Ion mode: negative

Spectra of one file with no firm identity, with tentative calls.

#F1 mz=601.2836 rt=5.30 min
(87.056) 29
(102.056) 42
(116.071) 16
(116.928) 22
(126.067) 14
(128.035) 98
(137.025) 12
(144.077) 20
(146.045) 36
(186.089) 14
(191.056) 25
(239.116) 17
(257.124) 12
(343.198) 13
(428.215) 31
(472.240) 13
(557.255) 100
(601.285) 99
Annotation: Losses from the precursor: C5H7NO3 to 472.240. Low-mass fragments fit 146.045 C5H8NO4-, 144.077 C5H10N3O2-, 128.035 C5H6NO3-, 126.067 C5H8N3O-, 116.071 C5H10NO2-, 102.056 C4H8NO2-, 87.056 C3H7N2O-.

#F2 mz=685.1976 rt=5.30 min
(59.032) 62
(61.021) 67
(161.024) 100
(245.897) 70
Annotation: Ion formula probably C30H37O18-. Much of the strong signal is not assigned to this ion.

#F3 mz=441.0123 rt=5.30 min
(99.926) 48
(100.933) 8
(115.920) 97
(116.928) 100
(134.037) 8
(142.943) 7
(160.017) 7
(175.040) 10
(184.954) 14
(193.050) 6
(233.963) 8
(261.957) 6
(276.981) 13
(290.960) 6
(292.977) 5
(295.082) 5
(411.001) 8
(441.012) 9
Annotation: Likely inorganic or metal-containing ion.

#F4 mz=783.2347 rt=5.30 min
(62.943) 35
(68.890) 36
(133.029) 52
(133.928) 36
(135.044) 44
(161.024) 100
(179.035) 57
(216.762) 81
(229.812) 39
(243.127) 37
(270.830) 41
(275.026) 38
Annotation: Ion formula probably C35H43O20-. Much of the strong signal is not assigned to this ion.

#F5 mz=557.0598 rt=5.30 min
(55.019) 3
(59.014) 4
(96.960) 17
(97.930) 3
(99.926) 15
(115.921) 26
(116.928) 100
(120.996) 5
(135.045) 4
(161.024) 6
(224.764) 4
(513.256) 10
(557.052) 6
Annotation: Likely inorganic or metal-containing ion.

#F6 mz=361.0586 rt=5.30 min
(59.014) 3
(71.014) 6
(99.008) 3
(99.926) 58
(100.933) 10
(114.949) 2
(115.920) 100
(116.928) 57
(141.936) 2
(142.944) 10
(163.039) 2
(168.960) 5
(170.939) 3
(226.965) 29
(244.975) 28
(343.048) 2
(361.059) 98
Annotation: Likely inorganic or metal-containing ion.

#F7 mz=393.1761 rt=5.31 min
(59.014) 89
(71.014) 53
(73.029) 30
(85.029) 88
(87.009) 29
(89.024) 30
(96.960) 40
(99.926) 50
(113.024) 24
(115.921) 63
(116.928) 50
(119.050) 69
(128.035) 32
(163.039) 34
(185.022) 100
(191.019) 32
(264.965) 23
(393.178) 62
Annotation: Low-mass fragments fit 128.035 C5H6NO3-, 113.024 C5H5O3-, 89.024 C3H5O3-, 87.009 C3H3O3-, 85.029 C4H5O2-, 73.029 C3H5O2-, 71.014 C3H3O2-, 59.014 C2H3O2-.

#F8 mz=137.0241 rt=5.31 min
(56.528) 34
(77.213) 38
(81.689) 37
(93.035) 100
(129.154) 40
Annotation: Composition C7H5O3-; not identified further. Possibly formed in the source. Much of the strong signal is not assigned to this ion.

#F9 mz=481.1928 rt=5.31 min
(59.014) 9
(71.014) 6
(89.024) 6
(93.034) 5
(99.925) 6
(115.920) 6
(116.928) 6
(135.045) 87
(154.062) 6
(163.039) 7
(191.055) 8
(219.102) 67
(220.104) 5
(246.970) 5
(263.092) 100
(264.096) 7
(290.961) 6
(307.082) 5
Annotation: Ranked ion formulas (unconfirmed): C21H29N4O9-, score 0.22. Low-mass fragments fit 154.062 C6H8N3O2-, 93.034 C6H5O-, 89.024 C3H5O3-, 71.014 C3H3O2-, 59.014 C2H3O2-.

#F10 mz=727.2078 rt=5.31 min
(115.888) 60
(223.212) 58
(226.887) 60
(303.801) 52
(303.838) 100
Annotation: Ion formula probably C32H39O19-. This ion alone may not settle the call. Much of the strong signal is not assigned to this ion.

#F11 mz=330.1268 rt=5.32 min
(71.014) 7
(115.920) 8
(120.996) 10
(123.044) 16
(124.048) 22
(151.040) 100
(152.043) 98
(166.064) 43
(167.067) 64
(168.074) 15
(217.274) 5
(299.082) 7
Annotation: Composition C15H21O8-; not identified further. What was isolated is the M+1 isotope of that ion.

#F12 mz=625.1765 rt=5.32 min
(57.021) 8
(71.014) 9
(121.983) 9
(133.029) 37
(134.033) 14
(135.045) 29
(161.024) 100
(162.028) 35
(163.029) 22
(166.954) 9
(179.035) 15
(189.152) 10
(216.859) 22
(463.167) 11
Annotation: C28H33O16-; most likely C28H34O16 as [M-H]-. No structure assigned.
Fragment ions: 71.014: C3H3O2- | 133.029: C8H5O2- | 135.045: C8H7O2- | 161.024: C9H5O3- | 179.035: C9H7O4-

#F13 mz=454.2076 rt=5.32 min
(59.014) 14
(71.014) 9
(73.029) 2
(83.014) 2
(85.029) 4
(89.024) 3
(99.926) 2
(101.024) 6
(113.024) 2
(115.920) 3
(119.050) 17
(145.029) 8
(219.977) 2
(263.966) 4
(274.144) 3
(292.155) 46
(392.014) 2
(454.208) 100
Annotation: Ranked ion formulas (unconfirmed): C22H32NO9-, score 0.80. If right, neutral C22H33NO9, [M-H]-. If C22H32NO9-: peaks explained: 292.155 C16H22NO4-, 274.144 C16H20NO3-, 145.029 C9H5O2-, 119.050 C8H7O-, 113.024 C5H5O3-, 101.024 C4H5O3-, 89.024 C3H5O3-, 85.029 C4H5O2-, 83.014 C4H3O2-, 73.029 C3H5O2-, 71.014 C3H3O2-, 59.014 C2H3O2-. Losses from the precursor: C6H10O5 to 292.155.

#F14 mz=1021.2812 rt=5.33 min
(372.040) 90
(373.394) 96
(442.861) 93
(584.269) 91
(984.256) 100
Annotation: Ion formula probably C46H53O26-.

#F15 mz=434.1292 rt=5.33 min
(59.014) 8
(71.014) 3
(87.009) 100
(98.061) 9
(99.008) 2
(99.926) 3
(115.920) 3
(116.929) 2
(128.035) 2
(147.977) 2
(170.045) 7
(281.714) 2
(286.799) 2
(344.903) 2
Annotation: Ion formula probably C17H24NO12-.
Ranked candidates for C17H25NO12 [M-H]-: CC(=O)NC1C(O)CC(O)(C(=O)O)OC1C(OC(C)=O)C(COC(C)=O)OC(C)=O (0.33) | none of these (0.67)
Fragment ions: 59.014: C2H3O2- | 87.009: C3H3O3- | 98.061: C5H8NO- | 170.045: C7H8NO4-

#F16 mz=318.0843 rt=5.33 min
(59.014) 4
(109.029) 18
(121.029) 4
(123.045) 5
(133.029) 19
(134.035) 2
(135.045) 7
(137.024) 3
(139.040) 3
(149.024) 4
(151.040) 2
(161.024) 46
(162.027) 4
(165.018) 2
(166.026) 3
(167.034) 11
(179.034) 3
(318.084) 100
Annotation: Low-mass fragments fit 151.040 C8H7O3-, 139.040 C7H7O3-, 123.045 C7H7O2-, 109.029 C6H5O2-, 59.014 C2H3O2-.

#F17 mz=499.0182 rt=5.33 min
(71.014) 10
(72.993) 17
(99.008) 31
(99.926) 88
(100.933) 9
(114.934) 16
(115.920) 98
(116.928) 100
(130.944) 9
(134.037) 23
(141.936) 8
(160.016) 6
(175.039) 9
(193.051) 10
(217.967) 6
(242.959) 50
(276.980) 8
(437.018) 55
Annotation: Likely inorganic or metal-containing ion.

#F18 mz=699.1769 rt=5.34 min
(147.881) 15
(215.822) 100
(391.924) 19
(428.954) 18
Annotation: Composition C30H35O19-; not identified further. This ion alone may not settle the call. Much of the strong signal is not assigned to this ion.

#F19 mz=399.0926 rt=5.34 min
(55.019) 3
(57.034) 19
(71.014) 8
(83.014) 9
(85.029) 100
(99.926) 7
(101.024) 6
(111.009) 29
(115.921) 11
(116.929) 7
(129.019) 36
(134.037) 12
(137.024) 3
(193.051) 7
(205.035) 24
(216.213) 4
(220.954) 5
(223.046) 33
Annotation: [M-H]- of C17H20O11; a weak lead is COc1cc(C=CC(=O)OC(C(=O)O)C(O)C(OC)C(O)C(=O)O)ccc1O or something close to it.
Ranked candidates for C17H20O11 [M-H]-: COc1cc(C=CC(=O)OC(C(=O)O)C(O)C(OC)C(O)C(=O)O)ccc1O (0.23) | none of these (0.77)
Fragment ions: 57.034: C3H5O- | 71.014: C3H3O2- | 83.014: C4H3O2- | 85.029: C4H5O2- | 101.024: C4H5O3- | 111.009: C5H3O3- | 129.019: C5H5O4- | 134.037: C8H6O2-• | 193.051: C10H9O4- | 205.035: C7H9O7- | 223.046: C7H11O8-

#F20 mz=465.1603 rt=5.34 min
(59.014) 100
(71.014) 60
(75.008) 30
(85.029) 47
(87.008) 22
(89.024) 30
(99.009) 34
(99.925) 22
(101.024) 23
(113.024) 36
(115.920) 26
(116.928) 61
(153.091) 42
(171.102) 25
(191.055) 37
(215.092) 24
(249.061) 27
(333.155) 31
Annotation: Ion formula probably C19H29O13-.
Fragment ions: 59.014: C2H3O2- | 71.014: C3H3O2- | 75.008: C2H3O3- | 85.029: C4H5O2- | 87.008: C3H3O3- | 89.024: C3H5O3- | 99.009: C4H3O3- | 101.024: C4H5O3- | 113.024: C5H5O3- | 153.091: C9H13O2- | 171.102: C9H15O3- | 191.055: C7H11O6- | 215.092: C10H15O5- | 249.061: C9H13O8- | 333.155: C15H25O8-

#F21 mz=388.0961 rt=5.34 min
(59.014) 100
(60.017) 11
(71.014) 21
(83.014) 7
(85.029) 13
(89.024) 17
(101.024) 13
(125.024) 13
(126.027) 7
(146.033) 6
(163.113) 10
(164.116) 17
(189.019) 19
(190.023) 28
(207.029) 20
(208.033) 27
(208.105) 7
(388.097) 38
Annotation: Losses from the precursor: C6H12O6 to 208.033. Low-mass fragments fit 163.113 C11H15O-, 125.024 C6H5O3-, 101.024 C4H5O3-, 89.024 C3H5O3-, 85.029 C4H5O2-, 83.014 C4H3O2-, 71.014 C3H3O2-, 59.014 C2H3O2-.

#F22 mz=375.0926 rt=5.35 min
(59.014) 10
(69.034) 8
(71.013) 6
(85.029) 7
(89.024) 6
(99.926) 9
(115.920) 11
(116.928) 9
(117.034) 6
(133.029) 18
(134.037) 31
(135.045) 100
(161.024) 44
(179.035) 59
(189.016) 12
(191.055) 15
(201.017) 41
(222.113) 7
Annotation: Ion formula probably C15H19O11-.
Fragment ions: 59.014: C2H3O2- | 69.034: C4H5O- | 71.013: C3H3O2- | 85.029: C4H5O2- | 89.024: C3H5O3- | 117.034: C8H5O- | 133.029: C8H5O2- | 134.037: C8H6O2-• | 135.045: C8H7O2- | 161.024: C9H5O3- | 179.035: C9H7O4- | 191.055: C7H11O6-

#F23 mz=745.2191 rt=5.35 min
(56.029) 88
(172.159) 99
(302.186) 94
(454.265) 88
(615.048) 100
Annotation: Ion formula probably C32H41O20-. This ion alone may not settle the call. Much of the strong signal is not assigned to this ion.

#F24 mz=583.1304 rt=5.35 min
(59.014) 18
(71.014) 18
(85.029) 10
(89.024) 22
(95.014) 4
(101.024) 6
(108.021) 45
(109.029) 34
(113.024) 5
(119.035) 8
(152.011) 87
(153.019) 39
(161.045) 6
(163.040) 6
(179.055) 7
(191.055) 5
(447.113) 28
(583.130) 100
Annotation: C25H27O16-; most likely C25H28O16 as [M-H]-. No structure assigned.
Fragment ions: 59.014: C2H3O2- | 71.014: C3H3O2- | 85.029: C4H5O2- | 89.024: C3H5O3- | 95.014: C5H3O2- | 101.024: C4H5O3- | 108.021: C6H4O2-• | 109.029: C6H5O2- | 113.024: C5H5O3- | 119.035: C4H7O4- | 152.011: C7H4O4-• | 153.019: C7H5O4- | 161.045: C6H9O5- | 163.040: C9H7O3- | 179.055: C6H11O6- | 447.113: C18H23O13- | 583.130: precursor

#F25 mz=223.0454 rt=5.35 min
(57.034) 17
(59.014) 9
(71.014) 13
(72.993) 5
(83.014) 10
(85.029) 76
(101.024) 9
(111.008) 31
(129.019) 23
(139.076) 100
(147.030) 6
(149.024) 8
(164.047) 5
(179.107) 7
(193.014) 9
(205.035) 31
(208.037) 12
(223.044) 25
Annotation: C7H11O8-; most likely C7H12O8 as [M-H]-. No structure assigned. Class: Organooxygen compounds.
Ranked candidates for C7H12O8 [M-H]-: 2,3,5-trihydroxy-4-methoxyhexanedioic acid, COC(C(O)C(=O)O)C(O)C(O)C(=O)O (0.40) | 2,3,5,6-tetrahydroxyheptanedioic acid, O=C(O)C(O)C(O)CC(O)C(O)C(=O)O (0.05) | 2,3,4,5-tetrahydroxy-3-methylhexanedioic acid, CC(O)(C(O)C(=O)O)C(O)C(O)C(=O)O (0.04) | 2,3,4,5-tetrahydroxy-2-methylhexanedioic acid, CC(O)(C(=O)O)C(O)C(O)C(O)C(=O)O (0.03) | none of these (0.48)
Fragment ions: 57.034: C3H5O- | 59.014: C2H3O2- | 71.014: C3H3O2- | 72.993: C2HO3- | 83.014: C4H3O2- | 85.029: C4H5O2- | 101.024: C4H5O3- | 111.008: C5H3O3- | 129.019: C5H5O4- (C2H6O4 lost) | 147.030: C5H7O5- (C2H4O3 lost) | 205.035: C7H9O7- (H2O lost) | 223.044: precursor
